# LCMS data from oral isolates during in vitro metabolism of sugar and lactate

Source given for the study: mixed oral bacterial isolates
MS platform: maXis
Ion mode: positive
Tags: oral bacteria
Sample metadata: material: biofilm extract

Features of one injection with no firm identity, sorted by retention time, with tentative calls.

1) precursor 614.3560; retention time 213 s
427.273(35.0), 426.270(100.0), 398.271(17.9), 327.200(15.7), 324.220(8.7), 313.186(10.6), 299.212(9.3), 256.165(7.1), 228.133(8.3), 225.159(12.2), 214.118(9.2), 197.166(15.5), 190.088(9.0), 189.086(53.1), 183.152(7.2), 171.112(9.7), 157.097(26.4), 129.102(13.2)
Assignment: Likely formula C27H47N7O9 ([M+H]+, ion C27H48N7O9+). A better scan would help confirm this. Confidence 0.74.
Annotated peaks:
299.212 C19H27N2O+
256.165 C12H22N3O3+
228.133 C10H18N3O3+
225.159 C12H21N2O2+
214.118 C9H16N3O3+
197.166 C11H21N2O+
171.112 C8H15N2O2+
157.097 C7H13N2O2+
129.102 C6H13N2O+

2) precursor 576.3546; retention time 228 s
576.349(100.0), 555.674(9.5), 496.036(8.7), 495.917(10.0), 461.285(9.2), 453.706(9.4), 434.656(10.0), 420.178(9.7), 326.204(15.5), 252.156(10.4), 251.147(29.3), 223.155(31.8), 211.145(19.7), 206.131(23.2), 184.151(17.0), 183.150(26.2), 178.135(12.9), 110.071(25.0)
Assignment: Likely formula C28H45N7O6 ([M+H]+, ion C28H46N7O6+). Likely class: Polypeptides. A better scan would help confirm this. Confidence 0.92.
Annotated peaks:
576.349 C28H46N7O6+ (precursor)
211.145 C11H19N2O2+
183.150 C10H19N2O+
178.135 C10H16N3+
110.071 C5H8N3+
Structure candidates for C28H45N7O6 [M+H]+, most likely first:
0.30 CC(C)CC(NC(=O)C1CCCN1C(=O)C(CC(C)C)NC(=O)C(N)Cc1cnc[nH]1)C(=O)N1CCCC1C(=O)O
0.03 CCC(C)C(NC(=O)C1CCCN1C(=O)C(NC(=O)C(N)Cc1cnc[nH]1)C(C)CC)C(=O)N1CCCC1C(=O)O (in silico)
0.03 CCC(C)C(NC(=O)C(N)Cc1cnc[nH]1)C(=O)N1CCCC1C(=O)NC(CC(C)C)C(=O)N1CCCC1C(=O)O (in silico)
0.64 something else

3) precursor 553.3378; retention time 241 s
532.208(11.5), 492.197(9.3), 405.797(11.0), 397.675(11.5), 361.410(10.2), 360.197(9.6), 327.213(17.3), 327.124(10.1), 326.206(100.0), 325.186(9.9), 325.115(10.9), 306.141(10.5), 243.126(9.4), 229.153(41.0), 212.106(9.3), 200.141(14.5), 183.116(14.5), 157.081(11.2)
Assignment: Ion formula probably C26H45N6O7+. This spectrum alone may not be enough to confirm it. Confidence 0.57.
Annotated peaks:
325.115 C13H17N4O6+
243.126 C13H15N4O+
229.153 C11H21N2O3+
212.106 C14H14NO+
183.116 C14H15+
Structure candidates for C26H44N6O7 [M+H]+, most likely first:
0.23 CC(C)CC(N)C(=O)N1CCCC1C(=O)NC(C(=O)N1CCCC1C(=O)NC(CCC(N)=O)C(=O)O)C(C)C
0.04 CCC(C)C(N)C(=O)N1CCCC1C(=O)NC(C(=O)N1CCCC1C(=O)NC(CCC(N)=O)C(=O)O)C(C)C (in silico)
0.73 something else

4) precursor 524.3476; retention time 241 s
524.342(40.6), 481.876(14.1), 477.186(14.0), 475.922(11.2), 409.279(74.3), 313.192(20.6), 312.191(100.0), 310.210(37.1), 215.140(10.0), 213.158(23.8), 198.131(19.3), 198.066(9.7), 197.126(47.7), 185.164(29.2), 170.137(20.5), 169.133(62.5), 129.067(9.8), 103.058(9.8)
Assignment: Ion formula probably C26H46N5O6+. Confidence 0.68.
Annotated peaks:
524.342 C26H46N5O6+ (precursor)
409.279 C21H37N4O4+
312.191 C15H26N3O4+
213.158 C11H21N2O2+
198.066 C11H8N3O+
185.164 C10H21N2O+
169.133 C9H17N2O+
129.067 C5H9N2O2+
Structure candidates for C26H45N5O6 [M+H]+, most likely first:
0.13 CC(C)CC(NC(=O)C(N)C(C)C)C(=O)N1CCCC1C(=O)NC(C(=O)N1CCCC1C(=O)O)C(C)C
0.03 CCC(C)C(N)C(=O)NC(C(=O)N1CCCC1C(=O)NC(C(=O)N1CCCC1C(=O)O)C(C)C)C(C)C (in silico)
0.84 something else

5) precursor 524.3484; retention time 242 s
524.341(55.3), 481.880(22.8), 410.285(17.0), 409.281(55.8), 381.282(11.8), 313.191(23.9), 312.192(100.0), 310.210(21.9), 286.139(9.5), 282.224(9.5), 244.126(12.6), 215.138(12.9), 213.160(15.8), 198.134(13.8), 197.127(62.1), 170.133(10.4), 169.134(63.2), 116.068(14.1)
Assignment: Ion formula probably C26H46N5O6+. Confidence 0.54.
Annotated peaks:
524.341 C26H46N5O6+ (precursor)
409.281 C21H37N4O4+
312.192 C15H26N3O4+
286.139 C12H20N3O5+
282.224 C20H28N+
244.126 C5H18N5O6+
215.138 C10H19N2O3+
213.160 C11H21N2O2+
198.134 C8H16N5O+
169.134 C9H17N2O+
Structure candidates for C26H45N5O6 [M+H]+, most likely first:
0.14 CC(C)CC(NC(=O)C(N)C(C)C)C(=O)N1CCCC1C(=O)NC(C(=O)N1CCCC1C(=O)O)C(C)C
0.86 something else

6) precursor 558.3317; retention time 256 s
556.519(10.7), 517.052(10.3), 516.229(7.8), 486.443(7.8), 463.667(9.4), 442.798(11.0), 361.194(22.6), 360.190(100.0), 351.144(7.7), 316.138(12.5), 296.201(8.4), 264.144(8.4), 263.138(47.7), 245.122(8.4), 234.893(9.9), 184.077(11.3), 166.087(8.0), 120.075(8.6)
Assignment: Ion formula probably C29H44N5O6+. Confidence 0.54.
Annotated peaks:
316.138 C15H18N5O3+
296.201 C20H26NO+
263.138 C14H19N2O3+
245.122 C9H17N4O4+
184.077 C12H10NO+
166.087 C9H12NO2+
120.075 C3H10N3O2+

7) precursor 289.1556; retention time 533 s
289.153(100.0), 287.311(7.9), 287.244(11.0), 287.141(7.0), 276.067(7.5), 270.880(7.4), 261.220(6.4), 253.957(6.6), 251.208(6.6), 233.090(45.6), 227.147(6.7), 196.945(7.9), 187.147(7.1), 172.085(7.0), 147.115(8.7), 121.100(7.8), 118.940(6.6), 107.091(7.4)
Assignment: Ion formula probably C12H27NaO4P+. A better scan would help confirm this.

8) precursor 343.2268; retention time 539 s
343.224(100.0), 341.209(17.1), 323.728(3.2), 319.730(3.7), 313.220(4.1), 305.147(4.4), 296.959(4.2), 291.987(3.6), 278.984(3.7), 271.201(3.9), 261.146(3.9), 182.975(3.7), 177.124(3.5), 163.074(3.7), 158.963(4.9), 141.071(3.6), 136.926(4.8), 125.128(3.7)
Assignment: Ion formula probably C20H32NaO3+. Another ion of the same compound would help confirm this.

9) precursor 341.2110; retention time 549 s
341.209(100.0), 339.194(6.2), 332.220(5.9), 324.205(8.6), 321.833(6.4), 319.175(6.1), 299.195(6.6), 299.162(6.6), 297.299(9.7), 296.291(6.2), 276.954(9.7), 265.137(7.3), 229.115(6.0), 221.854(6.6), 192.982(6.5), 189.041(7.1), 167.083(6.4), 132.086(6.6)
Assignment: Ion formula probably C22H29O3+. A better scan would help confirm this.

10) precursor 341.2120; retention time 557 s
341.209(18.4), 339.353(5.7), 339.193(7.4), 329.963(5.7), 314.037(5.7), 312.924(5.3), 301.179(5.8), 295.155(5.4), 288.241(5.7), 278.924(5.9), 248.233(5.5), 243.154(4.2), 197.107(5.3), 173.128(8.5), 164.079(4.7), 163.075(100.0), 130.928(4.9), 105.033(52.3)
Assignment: Ion formula probably C22H29O3+. A better scan would help confirm this. Confidence 0.79.
Annotated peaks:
341.209 C22H29O3+ (precursor)
301.179 C19H25O3+ (C3H4 lost)
163.075 C10H11O2+
105.033 C7H5O+

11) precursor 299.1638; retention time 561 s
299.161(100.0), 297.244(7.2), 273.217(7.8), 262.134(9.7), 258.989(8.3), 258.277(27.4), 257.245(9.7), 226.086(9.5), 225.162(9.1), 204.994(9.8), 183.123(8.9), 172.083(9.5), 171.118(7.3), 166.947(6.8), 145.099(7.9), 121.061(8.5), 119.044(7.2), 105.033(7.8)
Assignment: Losses from the precursor: C2H2O3 to 225.162.

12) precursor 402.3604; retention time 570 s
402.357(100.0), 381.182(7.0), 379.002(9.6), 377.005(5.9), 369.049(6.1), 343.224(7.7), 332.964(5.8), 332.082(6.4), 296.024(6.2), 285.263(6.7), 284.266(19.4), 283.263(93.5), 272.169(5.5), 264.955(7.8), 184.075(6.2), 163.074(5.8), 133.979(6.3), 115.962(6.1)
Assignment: Tentatively 2-hexadecanoyloxyethyl-bis(2-hydroxyethyl)-methylazanium, CCCCCCCCCCCCCCCC(=O)OCC[N+](C)(CCO)CCO or a related isomer (C23H48NO4, [M]+). A better scan would help confirm this. Confidence 0.64.
Annotated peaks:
402.357 C23H48NO4+ (precursor)
283.263 C18H35O2+
Structure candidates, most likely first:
0.64 2-hexadecanoyloxyethyl-bis(2-hydroxyethyl)-methylazanium, CCCCCCCCCCCCCCCC(=O)OCC[N+](C)(CCO)CCO as [M]+
0.03 2-[2-[2-(methylamino)ethoxy]ethoxy]ethyl hexadecanoate, CCCCCCCCCCCCCCCC(=O)OCCOCCOCCNC as [M+H]+
0.33 something else

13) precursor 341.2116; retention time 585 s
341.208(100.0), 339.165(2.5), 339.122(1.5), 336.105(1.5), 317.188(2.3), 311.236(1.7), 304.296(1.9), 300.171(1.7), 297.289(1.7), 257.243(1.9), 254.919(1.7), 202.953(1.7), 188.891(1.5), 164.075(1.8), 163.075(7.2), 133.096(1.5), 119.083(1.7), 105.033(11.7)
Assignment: Ion formula probably C22H29O3+.

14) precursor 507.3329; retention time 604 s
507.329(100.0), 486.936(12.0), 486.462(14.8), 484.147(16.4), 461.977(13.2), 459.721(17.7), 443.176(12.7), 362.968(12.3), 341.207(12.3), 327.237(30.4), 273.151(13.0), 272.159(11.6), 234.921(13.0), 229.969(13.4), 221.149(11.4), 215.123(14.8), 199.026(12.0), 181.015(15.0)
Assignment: Ion formula probably C29H47O7+. A better scan would help confirm this. Much of the strong signal is not assigned to this ion.

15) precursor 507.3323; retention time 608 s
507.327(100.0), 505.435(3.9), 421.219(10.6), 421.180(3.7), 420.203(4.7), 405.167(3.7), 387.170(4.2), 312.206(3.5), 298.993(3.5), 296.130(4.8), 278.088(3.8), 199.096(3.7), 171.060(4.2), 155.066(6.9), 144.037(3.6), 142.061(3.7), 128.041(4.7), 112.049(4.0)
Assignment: Ion formula probably C29H47O7+. A better scan would help confirm this.

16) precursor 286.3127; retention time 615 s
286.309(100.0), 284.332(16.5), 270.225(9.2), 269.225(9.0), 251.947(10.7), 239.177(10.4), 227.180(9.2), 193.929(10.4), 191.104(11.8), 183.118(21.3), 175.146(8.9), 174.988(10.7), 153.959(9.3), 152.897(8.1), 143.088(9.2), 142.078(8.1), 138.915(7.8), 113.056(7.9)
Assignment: Ion formula probably C18H40NO+. A better scan would help confirm this.

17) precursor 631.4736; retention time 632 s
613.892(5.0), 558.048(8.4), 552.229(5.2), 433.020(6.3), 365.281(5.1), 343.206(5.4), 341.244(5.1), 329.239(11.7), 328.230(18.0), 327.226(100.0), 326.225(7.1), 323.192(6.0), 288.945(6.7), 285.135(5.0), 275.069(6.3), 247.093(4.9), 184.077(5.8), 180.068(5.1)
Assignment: Ion formula probably C40H64NaO4+. A better scan would help confirm this. Confidence 0.68.
Annotated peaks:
327.226 C20H32NaO2+

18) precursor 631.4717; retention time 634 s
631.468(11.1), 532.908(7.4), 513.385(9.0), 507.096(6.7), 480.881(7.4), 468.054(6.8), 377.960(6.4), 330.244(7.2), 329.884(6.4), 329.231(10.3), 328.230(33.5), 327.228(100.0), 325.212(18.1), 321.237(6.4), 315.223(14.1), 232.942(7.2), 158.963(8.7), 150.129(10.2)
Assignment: Ion formula probably C40H64NaO4+. A better scan would help confirm this. Confidence 0.69.
Annotated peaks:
631.468 C40H64NaO4+ (precursor)
513.385 C31H54NaO4+
325.212 C20H30NaO2+
321.237 C18H34NaO3+

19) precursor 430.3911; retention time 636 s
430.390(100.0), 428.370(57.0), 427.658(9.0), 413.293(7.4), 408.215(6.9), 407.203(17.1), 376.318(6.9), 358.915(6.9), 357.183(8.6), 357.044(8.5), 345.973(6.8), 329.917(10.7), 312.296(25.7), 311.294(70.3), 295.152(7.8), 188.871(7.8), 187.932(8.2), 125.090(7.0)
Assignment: Ion formula probably C25H52NO4+.

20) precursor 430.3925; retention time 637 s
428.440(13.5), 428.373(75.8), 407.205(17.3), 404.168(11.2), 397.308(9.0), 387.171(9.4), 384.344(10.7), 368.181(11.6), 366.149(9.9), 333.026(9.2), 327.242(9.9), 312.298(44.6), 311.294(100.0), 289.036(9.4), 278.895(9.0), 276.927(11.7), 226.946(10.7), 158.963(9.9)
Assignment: Ion formula probably C25H52NO4+. Confidence 0.54.
Annotated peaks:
384.344 C23H46NO3+ (C2H6O lost)
311.294 C20H39O2+

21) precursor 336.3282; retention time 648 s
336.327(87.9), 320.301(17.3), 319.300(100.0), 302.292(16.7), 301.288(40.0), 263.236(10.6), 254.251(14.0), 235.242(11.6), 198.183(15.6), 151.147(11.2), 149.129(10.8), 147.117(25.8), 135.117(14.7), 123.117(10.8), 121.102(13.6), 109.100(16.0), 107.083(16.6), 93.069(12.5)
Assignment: Ion formula probably C22H42NO+. Confidence 0.56.
Annotated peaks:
336.327 C22H42NO+ (precursor)
319.300 C22H39O+ (NH3 lost)
301.288 C22H37+ (H2O + NH3 lost)
263.236 C18H31O+ (C4H11N lost)
235.242 C17H31+
198.183 C12H24NO+
151.147 C11H19+
147.117 C11H15+
135.117 C10H15+
123.117 C9H15+
121.102 C9H13+
109.100 C8H13+
93.069 C7H9+

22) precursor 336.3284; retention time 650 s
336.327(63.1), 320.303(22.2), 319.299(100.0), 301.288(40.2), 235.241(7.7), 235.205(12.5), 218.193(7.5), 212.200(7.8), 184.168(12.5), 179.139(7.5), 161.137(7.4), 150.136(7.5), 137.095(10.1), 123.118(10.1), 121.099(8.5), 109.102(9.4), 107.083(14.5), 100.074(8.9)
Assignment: Ion formula probably C22H42NO+. Confidence 0.54.
Annotated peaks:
336.327 C22H42NO+ (precursor)
319.299 C22H39O+ (NH3 lost)
301.288 C22H37+ (H2O + NH3 lost)
235.241 C17H31+
235.205 C16H27O+
212.200 C13H26NO+
184.168 C11H22NO+
137.095 C9H13O+
123.118 C9H15+
109.102 C8H13+
107.083 C8H11+
100.074 C5H10NO+

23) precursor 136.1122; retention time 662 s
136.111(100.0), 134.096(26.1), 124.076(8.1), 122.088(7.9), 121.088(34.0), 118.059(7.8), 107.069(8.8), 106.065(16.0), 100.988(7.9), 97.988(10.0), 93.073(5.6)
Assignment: Composition C9H14N+; not identified further.

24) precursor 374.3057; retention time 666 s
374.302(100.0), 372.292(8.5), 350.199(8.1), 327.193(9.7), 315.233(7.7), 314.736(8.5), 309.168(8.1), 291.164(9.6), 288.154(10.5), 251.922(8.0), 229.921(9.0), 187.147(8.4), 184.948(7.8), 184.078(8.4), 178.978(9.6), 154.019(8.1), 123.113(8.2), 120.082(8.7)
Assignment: Ion formula probably C22H41NNaO2+. Another ion of the same compound would help confirm this.

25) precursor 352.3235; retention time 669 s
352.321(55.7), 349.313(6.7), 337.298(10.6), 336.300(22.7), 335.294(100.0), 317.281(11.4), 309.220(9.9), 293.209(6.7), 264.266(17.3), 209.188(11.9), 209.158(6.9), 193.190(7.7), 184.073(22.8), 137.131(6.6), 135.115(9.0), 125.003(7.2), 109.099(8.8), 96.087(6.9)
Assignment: Ion formula probably C22H42NO2+. Confidence 0.57.
Annotated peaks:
352.321 C22H42NO2+ (precursor)
335.294 C22H39O2+ (NH3 lost)
317.281 C22H37O+ (H2O + NH3 lost)
264.266 C18H34N+ (C4H8O2 lost)
209.188 C14H25O+
137.131 C10H17+
